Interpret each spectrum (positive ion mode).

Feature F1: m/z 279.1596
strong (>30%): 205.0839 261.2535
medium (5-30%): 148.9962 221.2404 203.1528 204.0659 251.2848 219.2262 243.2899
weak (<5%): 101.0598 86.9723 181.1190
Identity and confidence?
Composition C16H23O4+; not identified further. A better scan would help confirm this. Retention time: 4.7 min.

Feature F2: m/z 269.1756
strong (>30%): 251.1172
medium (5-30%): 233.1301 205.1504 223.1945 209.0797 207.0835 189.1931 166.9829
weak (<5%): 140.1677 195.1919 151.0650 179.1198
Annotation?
Composition C15H25O4+; not identified further. A better scan would help confirm this. Much of the strong signal is not assigned to this ion. Retention time: 4.8 min.

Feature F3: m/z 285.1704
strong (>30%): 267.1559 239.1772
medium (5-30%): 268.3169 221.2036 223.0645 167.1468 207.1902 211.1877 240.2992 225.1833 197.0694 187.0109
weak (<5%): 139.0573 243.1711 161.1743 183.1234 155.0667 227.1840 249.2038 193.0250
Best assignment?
Tentative composition C15H25O5+. Retention time: 4.9 min.

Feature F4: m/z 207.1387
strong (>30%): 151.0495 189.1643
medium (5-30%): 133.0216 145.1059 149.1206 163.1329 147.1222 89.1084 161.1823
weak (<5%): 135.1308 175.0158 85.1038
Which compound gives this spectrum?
Tentative composition C13H19O2+. A better scan would help confirm this. Much of the strong signal is not assigned to this ion. Retention time: 5.1 min.

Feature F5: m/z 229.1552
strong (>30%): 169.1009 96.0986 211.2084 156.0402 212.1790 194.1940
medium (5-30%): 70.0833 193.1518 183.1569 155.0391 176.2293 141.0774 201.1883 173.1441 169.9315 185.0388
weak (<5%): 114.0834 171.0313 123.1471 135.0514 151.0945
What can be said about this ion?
Tentative composition C11H21N2O3+. A better scan would help confirm this. Much of the strong signal is not assigned to this ion. Retention time: 5.1 min.

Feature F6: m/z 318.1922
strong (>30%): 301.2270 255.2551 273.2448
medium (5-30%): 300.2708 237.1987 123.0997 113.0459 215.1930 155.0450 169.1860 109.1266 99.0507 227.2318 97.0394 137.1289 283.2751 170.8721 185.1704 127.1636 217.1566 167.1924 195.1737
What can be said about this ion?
Tentative composition C15H28NO6+. A better scan would help confirm this. Much of the strong signal is not assigned to this ion. Retention time: 5.2 min.

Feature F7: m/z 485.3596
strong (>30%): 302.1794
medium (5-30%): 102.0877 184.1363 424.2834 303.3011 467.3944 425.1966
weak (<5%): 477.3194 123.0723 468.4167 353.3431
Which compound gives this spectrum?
Composition C26H49N2O6+; not identified further. A better scan would help confirm this. Much of the strong signal is not assigned to this ion. Retention time: 5.3 min.

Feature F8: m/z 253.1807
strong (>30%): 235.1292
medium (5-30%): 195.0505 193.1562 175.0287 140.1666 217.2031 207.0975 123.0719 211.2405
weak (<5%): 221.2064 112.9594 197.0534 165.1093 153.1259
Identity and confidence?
Composition C15H25O3+; not identified further. A better scan would help confirm this. Much of the strong signal is not assigned to this ion. Retention time: 5.7 min.

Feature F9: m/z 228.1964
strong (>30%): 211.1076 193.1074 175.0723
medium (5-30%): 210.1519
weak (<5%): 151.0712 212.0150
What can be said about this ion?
Composition C13H26NO2+; not identified further. A better scan would help confirm this. Much of the strong signal is not assigned to this ion. Retention time: 5.7 min.

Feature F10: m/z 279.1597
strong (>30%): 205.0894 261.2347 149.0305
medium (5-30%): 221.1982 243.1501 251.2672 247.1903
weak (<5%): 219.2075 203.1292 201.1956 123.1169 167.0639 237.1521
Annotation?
Tentative composition C16H23O4+. Much of the strong signal is not assigned to this ion. Retention time: 5.8 min.

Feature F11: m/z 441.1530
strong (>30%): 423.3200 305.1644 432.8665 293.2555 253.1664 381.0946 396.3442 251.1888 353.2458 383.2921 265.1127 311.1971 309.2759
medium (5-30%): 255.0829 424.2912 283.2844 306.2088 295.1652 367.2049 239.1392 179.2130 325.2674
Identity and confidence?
Composition C22H26NaO8+; not identified further. A better scan would help confirm this. Much of the strong signal is not assigned to this ion. Retention time: 5.9 min.

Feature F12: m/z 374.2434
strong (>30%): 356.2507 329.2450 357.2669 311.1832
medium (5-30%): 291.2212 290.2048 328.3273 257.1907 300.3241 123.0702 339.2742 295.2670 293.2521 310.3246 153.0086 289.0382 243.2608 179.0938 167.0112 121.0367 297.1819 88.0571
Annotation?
Tentative composition C21H32N3O3+. A better scan would help confirm this. Much of the strong signal is not assigned to this ion. Retention time: 6.1 min.

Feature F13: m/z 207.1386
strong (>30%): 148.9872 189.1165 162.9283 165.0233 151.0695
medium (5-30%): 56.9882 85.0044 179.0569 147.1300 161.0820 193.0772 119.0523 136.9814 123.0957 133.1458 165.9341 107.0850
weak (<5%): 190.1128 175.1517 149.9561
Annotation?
Composition C13H19O2+; not identified further. A better scan would help confirm this. Much of the strong signal is not assigned to this ion. Retention time: 6.2 min.

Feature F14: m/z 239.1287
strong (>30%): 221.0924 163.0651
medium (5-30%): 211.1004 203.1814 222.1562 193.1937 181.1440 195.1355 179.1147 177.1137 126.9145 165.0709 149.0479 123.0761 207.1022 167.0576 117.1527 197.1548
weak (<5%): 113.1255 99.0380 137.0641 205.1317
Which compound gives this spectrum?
Tentative composition C13H19O4+. A better scan would help confirm this. Much of the strong signal is not assigned to this ion. Retention time: 6.4 min.

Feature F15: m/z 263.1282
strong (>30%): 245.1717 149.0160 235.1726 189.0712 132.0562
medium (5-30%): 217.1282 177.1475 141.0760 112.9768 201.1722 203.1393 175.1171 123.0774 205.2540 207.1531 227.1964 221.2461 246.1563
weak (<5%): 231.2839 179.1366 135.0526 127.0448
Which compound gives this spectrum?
Composition C15H19O4+; not identified further. A better scan would help confirm this. Much of the strong signal is not assigned to this ion. Retention time: 6.5 min.

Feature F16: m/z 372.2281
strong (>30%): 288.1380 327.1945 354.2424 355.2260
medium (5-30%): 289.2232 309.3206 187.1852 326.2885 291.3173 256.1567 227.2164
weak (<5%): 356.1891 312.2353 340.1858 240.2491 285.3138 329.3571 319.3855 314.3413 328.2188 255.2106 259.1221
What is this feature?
Tentative composition C21H30N3O3+. A better scan would help confirm this. Much of the strong signal is not assigned to this ion. Retention time: 6.6 min.

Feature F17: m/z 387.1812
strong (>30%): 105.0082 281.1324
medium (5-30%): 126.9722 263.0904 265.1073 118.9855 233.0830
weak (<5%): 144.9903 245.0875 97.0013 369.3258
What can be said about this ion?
Tentative composition C22H27O6+. A better scan would help confirm this. Much of the strong signal is not assigned to this ion. Retention time: 6.6 min.

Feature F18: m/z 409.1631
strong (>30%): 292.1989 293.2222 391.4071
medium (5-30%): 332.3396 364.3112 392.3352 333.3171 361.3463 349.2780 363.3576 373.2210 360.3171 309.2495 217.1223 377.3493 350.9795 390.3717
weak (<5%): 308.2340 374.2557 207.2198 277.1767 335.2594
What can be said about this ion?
Tentative composition C22H26NaO6+. Another ion of the same compound would help confirm this. Much of the strong signal is not assigned to this ion. Retention time: 6.7 min.

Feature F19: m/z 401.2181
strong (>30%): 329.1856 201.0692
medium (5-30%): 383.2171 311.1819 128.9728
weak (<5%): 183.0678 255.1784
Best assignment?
Composition C20H33O8+; not identified further. A better scan would help confirm this. Much of the strong signal is not assigned to this ion. Retention time: 7.0 min.

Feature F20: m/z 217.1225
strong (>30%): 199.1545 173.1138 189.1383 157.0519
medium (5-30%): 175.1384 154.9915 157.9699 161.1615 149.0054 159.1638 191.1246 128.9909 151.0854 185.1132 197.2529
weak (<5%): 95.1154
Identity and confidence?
Composition C14H17O2+; not identified further. A better scan would help confirm this. Much of the strong signal is not assigned to this ion. Retention time: 7.3 min.

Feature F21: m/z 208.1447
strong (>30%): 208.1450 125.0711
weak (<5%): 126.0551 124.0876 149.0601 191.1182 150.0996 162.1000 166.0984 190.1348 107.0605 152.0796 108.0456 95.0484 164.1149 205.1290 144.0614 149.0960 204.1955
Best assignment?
Likely formula C11H17N3O ([M+H]+, ion C11H18N3O+). Retention time: 7.5 min.
Assigned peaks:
  107.0605 = C6H7N2+
  124.0876 = C6H10N3+ loss of C5H8O
  125.0711 = C6H9N2O+ loss of C5H9N
  166.0984 = C8H12N3O+ loss of C3H6
  190.1348 = C11H16N3+ loss of H2O
  191.1182 = C11H15N2O+ loss of NH3
  208.1450 = C11H18N3O+ (precursor)

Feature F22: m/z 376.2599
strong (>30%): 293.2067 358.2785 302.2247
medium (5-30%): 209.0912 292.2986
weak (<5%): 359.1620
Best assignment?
Tentative composition C21H34N3O3+. Another ion of the same compound would help confirm this. Retention time: 7.6 min.

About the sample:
Source: Homo sapiens
Acquired on: LTQ Orbitrap Velos
Study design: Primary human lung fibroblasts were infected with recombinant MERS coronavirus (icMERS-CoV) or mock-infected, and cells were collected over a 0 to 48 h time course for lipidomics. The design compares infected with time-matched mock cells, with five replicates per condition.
Sample: material: primary lung fibroblasts; time: 12 h; treatment: mock infection (no virus); method: lipidomics LC-MS/MS, positive mode, HSS T3, LTQ Orbitrap Velos
Data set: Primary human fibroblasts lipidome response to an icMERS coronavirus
